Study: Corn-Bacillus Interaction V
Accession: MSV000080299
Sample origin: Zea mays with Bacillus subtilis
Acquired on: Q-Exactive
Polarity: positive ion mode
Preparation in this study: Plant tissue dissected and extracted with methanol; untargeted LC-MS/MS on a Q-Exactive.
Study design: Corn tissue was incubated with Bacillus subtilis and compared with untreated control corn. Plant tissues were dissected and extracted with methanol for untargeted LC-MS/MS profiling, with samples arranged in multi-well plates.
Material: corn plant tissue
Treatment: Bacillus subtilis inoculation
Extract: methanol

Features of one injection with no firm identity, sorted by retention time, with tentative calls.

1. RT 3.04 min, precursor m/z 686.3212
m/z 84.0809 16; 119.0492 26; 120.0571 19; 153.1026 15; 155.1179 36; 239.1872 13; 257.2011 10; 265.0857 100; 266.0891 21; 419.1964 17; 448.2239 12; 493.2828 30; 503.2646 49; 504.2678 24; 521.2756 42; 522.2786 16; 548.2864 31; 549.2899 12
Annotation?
Small ions: 155.1179 C8H15N2O+, 153.1026 C8H13N2O+, 84.0809 C5H10N+.

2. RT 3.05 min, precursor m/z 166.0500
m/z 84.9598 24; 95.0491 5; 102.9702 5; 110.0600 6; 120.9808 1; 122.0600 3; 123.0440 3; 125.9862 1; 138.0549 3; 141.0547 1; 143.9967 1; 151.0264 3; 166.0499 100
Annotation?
Reads as calcium adduct ion (CaC2H12N3O3+).

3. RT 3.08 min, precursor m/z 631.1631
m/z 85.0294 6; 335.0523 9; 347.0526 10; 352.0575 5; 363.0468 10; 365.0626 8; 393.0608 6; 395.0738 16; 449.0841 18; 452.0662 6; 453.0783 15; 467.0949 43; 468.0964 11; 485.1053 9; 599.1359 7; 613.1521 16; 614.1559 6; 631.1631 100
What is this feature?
Tentatively COc1cc2oc(-c3ccc(O)c(O)c3)cc(=O)c2c(O)c1C1OC(CO)C(O)C(O)C1OC1OC(C)C(O)C(O)C1O or a related isomer (C28H32O15, [M+Na]+).
Peak assignments: 85.0294 = C4H5O2+ | 335.0523 = C17H12NaO6+ | 347.0526 = C18H12NaO6+ | 352.0575 = C19H12O7+• | 363.0468 = C18H12NaO7+ | 365.0626 = C18H14NaO7+ | 395.0738 = C19H16NaO8+ | 449.0841 = C22H18NaO9+ loss of C6H14O6 | 453.0783 = C21H18NaO10+ loss of C7H14O5 | 467.0949 = C22H20NaO10+ loss of C6H12O5 | 485.1053 = C22H22NaO11+ loss of C6H10O4 | 599.1359 = C27H28NaO14+ loss of CH4O | 613.1521 = C28H30NaO14+ loss of H2O | 631.1631 = precursor

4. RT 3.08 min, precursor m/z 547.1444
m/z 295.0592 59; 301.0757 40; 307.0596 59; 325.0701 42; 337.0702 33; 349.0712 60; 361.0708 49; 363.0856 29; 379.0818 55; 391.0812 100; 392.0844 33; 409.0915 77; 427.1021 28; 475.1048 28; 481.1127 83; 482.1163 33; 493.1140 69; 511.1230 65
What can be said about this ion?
Ion formula C26H27O13+; adduct and structure open. Likely class: Flavonoids.
Peak assignments: 295.0592 = C17H11O5+ | 301.0757 = C9H17O11+ | 307.0596 = C18H11O5+ | 325.0701 = C18H13O6+ | 337.0702 = C19H13O6+ | 349.0712 = C20H13O6+ loss of C6H14O7 | 363.0856 = C21H15O6+ loss of C5H12O7 | 379.0818 = C21H15O7+ loss of C5H12O6 | 409.0915 = C22H17O8+ loss of C4H10O5 | 427.1021 = C22H19O9+ loss of C4H8O4 | 475.1048 = C26H19O9+ loss of H8O4 | 481.1127 = C25H21O10+ loss of CH6O3 | 493.1140 = C26H21O10+ loss of 3 H2O | 511.1230 = C26H23O11+ loss of 2 H2O

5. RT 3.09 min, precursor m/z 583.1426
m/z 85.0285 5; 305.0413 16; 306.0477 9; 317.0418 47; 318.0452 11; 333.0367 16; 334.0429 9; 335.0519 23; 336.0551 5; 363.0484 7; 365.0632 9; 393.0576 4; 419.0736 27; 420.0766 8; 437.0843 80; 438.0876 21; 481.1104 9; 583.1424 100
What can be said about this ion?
C27H28NaO13+; most likely C27H28O13 as [M+Na]+. No structure assigned. Likely class: Flavonoids.
Peak assignments: 85.0285 = C4H5O2+ | 305.0413 = C16H10NaO5+ | 317.0418 = C17H10NaO5+ | 333.0367 = C17H10NaO6+ | 335.0519 = C17H12NaO6+ | 363.0484 = C18H12NaO7+ | 365.0632 = C18H14NaO7+ | 393.0576 = C19H14NaO8+ loss of C8H14O5 | 419.0736 = C21H16NaO8+ loss of C6H12O5 | 437.0843 = C21H18NaO9+ loss of C6H10O4 | 481.1104 = C23H22NaO10+ loss of C4H6O3 | 583.1424 = precursor
Structure candidates for C27H28O13 [M+Na]+, most likely first: 28% Apimaysin, CC1OC(c2c(O)cc3oc(-c4ccc(O)cc4)cc(=O)c3c2O)C(OC2OC(C)C(O)C(O)C2O)C(O)C1=O | 6% CC1OC(c2c(O)cc(O)c3c(=O)cc(-c4ccc(O)cc4)oc23)C(OC2OC(C)C(O)C(O)C2O)C(O)C1=O (in silico) | 66% not listed

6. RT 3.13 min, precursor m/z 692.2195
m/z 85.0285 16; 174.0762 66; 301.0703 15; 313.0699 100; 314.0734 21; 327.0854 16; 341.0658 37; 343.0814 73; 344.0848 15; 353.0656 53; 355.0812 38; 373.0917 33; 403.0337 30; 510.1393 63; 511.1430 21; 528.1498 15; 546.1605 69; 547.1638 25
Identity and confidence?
C32H38NO16+; most likely C32H37NO16 as [M+H]+. No structure assigned.
Peak assignments: 85.0285 = C4H5O2+ | 174.0762 = C7H12NO4+ | 301.0703 = C16H13O6+ | 313.0699 = C17H13O6+ | 327.0854 = C18H15O6+ | 341.0658 = C18H13O7+ | 343.0814 = C18H15O7+ | 353.0656 = C19H13O7+ | 355.0812 = C19H15O7+ | 373.0917 = C19H17O8+ | 510.1393 = C26H24NO10+ loss of C6H14O6 | 528.1498 = C26H26NO11+ loss of C6H12O5 | 546.1605 = C26H28NO12+ loss of C6H10O4

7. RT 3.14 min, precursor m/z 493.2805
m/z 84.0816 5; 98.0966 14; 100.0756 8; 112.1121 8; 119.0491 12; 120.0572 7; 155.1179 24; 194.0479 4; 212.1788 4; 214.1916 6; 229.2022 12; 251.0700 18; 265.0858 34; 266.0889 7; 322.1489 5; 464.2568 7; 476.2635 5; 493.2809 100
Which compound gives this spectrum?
Tentatively O=C1C2c3cc(ccc3OC2c2ccc(O)cc2)C2CC(O)=NCCCN1CCCCNCCCN2 or a related isomer (C28H36N4O4, [M+H]+).
Peak assignments: 84.0816 = C5H10N+ | 98.0966 = C6H12N+ | 100.0756 = C5H10NO+ | 112.1121 = C7H14N+ | 119.0491 = C8H7O+ | 120.0572 = C8H8O+• | 155.1179 = C8H15N2O+ | 214.1916 = C11H24N3O+ | 229.2022 = C11H25N4O+ | 251.0700 = C16H11O3+ | 265.0858 = C17H13O3+ | 464.2568 = C27H34N3O4+ loss of CH3N | 493.2809 = precursor
Structure candidates for C28H36N4O4 [M+H]+, most likely first: 35% O=C1C2c3cc(ccc3OC2c2ccc(O)cc2)C2CC(O)=NCCCN1CCCCNCCCN2 | 12% O=C1CC2NCCCNCCCCN(CCCN1)C(=O)C=Cc1ccc(O)c(c1)Oc1ccc2cc1 | 11% O=C1CC2NCCCNCCCCN(CCCN1)C(=O)C1c3c(cccc32)OC1c1ccc(O)cc1 | 6% O=C1CC2NCCCCNCCCN(CCCN1)C(=O)C1c3cc2ccc3OC1c1ccc(O)cc1 | 36% not listed

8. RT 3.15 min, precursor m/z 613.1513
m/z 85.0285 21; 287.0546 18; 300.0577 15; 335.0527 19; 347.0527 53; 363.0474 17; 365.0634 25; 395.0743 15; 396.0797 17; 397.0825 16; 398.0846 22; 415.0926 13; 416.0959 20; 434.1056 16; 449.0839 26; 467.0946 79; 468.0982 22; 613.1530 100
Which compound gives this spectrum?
C28H30NaO14+; most likely C28H30O14 as [M+Na]+. No structure assigned.
Peak assignments: 85.0285 = C4H5O2+ | 287.0546 = C15H11O6+ | 335.0527 = C17H12NaO6+ | 347.0527 = C18H12NaO6+ | 363.0474 = C18H12NaO7+ | 365.0634 = C18H14NaO7+ | 395.0743 = C19H16NaO8+ | 398.0846 = C17H18O11+• | 416.0959 = C17H20O12+• | 434.1056 = C17H22O13+• | 449.0839 = C22H18NaO9+ loss of C6H12O5 | 467.0946 = C22H20NaO10+ loss of C6H10O4 | 613.1530 = precursor

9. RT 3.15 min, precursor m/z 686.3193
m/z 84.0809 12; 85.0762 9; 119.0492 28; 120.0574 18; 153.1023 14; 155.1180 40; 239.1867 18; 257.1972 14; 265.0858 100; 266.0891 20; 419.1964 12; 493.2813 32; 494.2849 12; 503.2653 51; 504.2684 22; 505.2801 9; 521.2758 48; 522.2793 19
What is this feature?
Small ions: 155.1180 C8H15N2O+, 153.1023 C8H13N2O+, 85.0762 C4H9N2+, 84.0809 C5H10N+. Formula candidates: C38H48N5O3S2+ (score 0.17, explains 100%).

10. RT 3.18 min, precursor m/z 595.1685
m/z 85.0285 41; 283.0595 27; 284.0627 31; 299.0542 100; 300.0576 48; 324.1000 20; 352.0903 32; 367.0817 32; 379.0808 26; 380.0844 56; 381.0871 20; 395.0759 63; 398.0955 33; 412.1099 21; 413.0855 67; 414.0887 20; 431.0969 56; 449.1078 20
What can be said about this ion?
Best ion formula, uncertain: C27H31O15+. This scan alone may not settle the call.
Peak assignments: 85.0285 = C4H5O2+ | 283.0595 = C16H11O5+ | 299.0542 = C16H11O6+ | 324.1000 = C19H16O5+• | 367.0817 = C20H15O7+ | 413.0855 = C21H17O9+ loss of C6H14O6 | 431.0969 = C21H19O10+ loss of C6H12O5 | 449.1078 = C21H21O11+ loss of C6H10O4

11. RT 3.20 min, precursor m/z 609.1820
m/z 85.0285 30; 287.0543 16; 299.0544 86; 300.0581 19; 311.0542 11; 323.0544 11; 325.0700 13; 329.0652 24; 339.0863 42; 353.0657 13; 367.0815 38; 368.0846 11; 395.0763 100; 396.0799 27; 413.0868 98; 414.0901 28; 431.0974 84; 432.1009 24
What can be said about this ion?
C28H33O15+; most likely C28H32O15 as [M+H]+. No structure assigned.
Peak assignments: 85.0285 = C4H5O2+ | 287.0543 = C15H11O6+ | 299.0544 = C16H11O6+ | 311.0542 = C17H11O6+ | 323.0544 = C18H11O6+ | 325.0700 = C18H13O6+ | 329.0652 = C17H13O7+ | 339.0863 = C19H15O6+ | 353.0657 = C19H13O7+ | 367.0815 = C20H15O7+ | 413.0868 = C21H17O9+ loss of C7H16O6 | 431.0974 = C21H19O10+ loss of C7H14O5

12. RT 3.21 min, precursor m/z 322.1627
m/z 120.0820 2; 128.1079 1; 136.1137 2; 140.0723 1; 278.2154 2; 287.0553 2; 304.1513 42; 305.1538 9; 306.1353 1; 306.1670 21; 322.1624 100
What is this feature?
Best ion formula, uncertain: C15H25NNaO5+.
Peak assignments: 304.1513 = C15H23NNaO4+ loss of H2O | 322.1624 = precursor

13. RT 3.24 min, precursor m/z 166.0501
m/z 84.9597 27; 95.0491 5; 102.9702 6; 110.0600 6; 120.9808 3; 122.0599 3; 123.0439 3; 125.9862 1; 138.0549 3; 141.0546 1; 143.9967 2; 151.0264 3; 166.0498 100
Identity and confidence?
Reads as calcium adduct ion (CaC2H12N3O3+).

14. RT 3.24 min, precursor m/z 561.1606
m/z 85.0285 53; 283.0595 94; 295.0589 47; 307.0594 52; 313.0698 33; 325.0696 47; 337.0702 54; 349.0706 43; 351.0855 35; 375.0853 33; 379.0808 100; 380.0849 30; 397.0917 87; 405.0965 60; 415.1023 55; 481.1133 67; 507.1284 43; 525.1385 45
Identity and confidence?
Likely cassiaoccidentalin A, CC1OC(c2c(O)cc3oc(-c4ccc(O)cc4)cc(=O)c3c2O)C(OC2OC(C)C(O)C(O)C2O)C(=O)C1O or a close isomer (C27H28O13, [M+H]+). Likely class: Flavonoids.
Peak assignments: 85.0285 = C4H5O2+ | 283.0595 = C16H11O5+ | 295.0589 = C17H11O5+ | 307.0594 = C18H11O5+ | 313.0698 = C17H13O6+ | 325.0696 = C18H13O6+ | 337.0702 = C19H13O6+ | 349.0706 = C20H13O6+ | 351.0855 = C20H15O6+ | 379.0808 = C21H15O7+ loss of C6H14O6 | 397.0917 = C21H17O8+ loss of C6H12O5 | 415.1023 = C21H19O9+ loss of C6H10O4 | 481.1133 = C25H21O10+ loss of C2H8O3 | 507.1284 = C27H23O10+ loss of 3 H2O | 525.1385 = C27H25O11+ loss of 2 H2O

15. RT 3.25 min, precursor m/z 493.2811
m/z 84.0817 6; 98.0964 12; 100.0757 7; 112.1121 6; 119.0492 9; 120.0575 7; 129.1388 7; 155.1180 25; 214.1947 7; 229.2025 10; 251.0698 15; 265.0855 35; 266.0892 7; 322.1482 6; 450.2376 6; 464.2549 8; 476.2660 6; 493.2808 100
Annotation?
Tentatively O=C1C2c3cc(ccc3OC2c2ccc(O)cc2)C2CC(O)=NCCCN1CCCCNCCCN2 or a related isomer (C28H36N4O4, [M+H]+). Likely class: 2-arylbenzofuran flavonoids.
Peak assignments: 84.0817 = C5H10N+ | 98.0964 = C6H12N+ | 100.0757 = C5H10NO+ | 112.1121 = C7H14N+ | 119.0492 = C8H7O+ | 120.0575 = C8H8O+• | 129.1388 = C7H17N2+ | 155.1180 = C8H15N2O+ | 229.2025 = C11H25N4O+ | 251.0698 = C16H11O3+ | 265.0855 = C17H13O3+ | 450.2376 = C26H32N3O4+ loss of C2H5N | 464.2549 = C27H34N3O4+ loss of CH3N | 493.2808 = precursor
Structure candidates for C28H36N4O4 [M+H]+, most likely first: 38% O=C1C2c3cc(ccc3OC2c2ccc(O)cc2)C2CC(O)=NCCCN1CCCCNCCCN2 | 10% O=C1CC2NCCCNCCCCN(CCCN1)C(=O)C=Cc1ccc(O)c(c1)Oc1ccc2cc1 | 5% O=C1CC2NCCCNCCCCN(CCCN1)C(=O)C1c3c(cccc32)OC1c1ccc(O)cc1 | 47% not listed
